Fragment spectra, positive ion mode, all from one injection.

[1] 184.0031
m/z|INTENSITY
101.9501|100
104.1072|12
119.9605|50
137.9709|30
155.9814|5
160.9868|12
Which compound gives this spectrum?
Reads as inorganic or metal-containing ion. Observed at 0.3 min.

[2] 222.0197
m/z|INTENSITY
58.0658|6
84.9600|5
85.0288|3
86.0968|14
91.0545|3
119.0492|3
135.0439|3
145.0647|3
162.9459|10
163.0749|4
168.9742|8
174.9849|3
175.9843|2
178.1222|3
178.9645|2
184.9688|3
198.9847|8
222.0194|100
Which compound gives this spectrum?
Ion formula probably C5H13KNO4S+. The call may need more than this one scan. Observed at 0.3 min.

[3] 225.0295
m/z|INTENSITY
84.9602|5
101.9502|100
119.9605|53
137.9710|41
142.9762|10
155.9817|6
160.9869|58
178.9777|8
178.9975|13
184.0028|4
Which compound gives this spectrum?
Reads as inorganic or metal-containing ion. Observed at 0.3 min.

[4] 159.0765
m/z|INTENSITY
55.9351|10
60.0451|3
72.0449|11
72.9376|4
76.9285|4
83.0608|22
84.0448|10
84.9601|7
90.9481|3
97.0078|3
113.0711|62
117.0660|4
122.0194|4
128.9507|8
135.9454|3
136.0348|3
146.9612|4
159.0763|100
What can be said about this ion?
[M+H]+ of C6H10N2O3; best candidate, uncertain: 5-hydroxyectoine, CC1=NC(C(=O)O)C(O)CN1. Class: Carboxylic acids and derivatives. Observed at 0.3 min.
Peaks: m/z 60.0451 C2H6NO+ | m/z 72.0449 C3H6NO+ | m/z 83.0608 C4H7N2+ | m/z 84.0448 C4H6NO+ | m/z 113.0711 C5H9N2O+ | m/z 117.0660 C4H9N2O2+ | m/z 159.0763 precursor
Possible structures for C6H10N2O3 [M+H]+ (probability): 5-hydroxyectoine, CC1=NC(C(=O)O)C(O)CN1: 55% | none of these: 45%

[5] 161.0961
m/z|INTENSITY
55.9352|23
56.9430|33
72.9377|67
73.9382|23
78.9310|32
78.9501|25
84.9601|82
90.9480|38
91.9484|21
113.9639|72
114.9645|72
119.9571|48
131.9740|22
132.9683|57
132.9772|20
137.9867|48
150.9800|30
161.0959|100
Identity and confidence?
Reads as inorganic or metal-containing ion. Observed at 0.2 min.

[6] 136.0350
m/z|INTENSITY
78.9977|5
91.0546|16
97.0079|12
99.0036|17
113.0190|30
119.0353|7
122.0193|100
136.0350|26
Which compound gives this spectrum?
By mass alone: 91.0546 C7H7+. Often a marker: 91.0546 (benzyl or tropylium); isomers are possible. Observed at 0.3 min.

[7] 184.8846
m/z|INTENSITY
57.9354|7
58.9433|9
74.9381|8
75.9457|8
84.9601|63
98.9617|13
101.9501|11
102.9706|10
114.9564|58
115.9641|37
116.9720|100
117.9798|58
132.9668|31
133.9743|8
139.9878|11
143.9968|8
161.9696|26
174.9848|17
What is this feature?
Reads as inorganic or metal-containing ion. Observed at 0.2 min.

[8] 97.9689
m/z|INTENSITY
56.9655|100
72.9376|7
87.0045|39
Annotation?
Reads as inorganic or metal-containing ion. Observed at 0.2 min.

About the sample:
Instrument: Q Exactive Plus
Study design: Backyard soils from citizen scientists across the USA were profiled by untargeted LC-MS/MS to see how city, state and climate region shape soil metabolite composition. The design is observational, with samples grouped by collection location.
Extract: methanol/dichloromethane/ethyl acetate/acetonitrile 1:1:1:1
Material: backyard soil
Method: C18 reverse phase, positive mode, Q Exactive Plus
State: OK
Setting: city: Norman
Title: Universtiy of Oklahoma USA soils 2019
MassIVE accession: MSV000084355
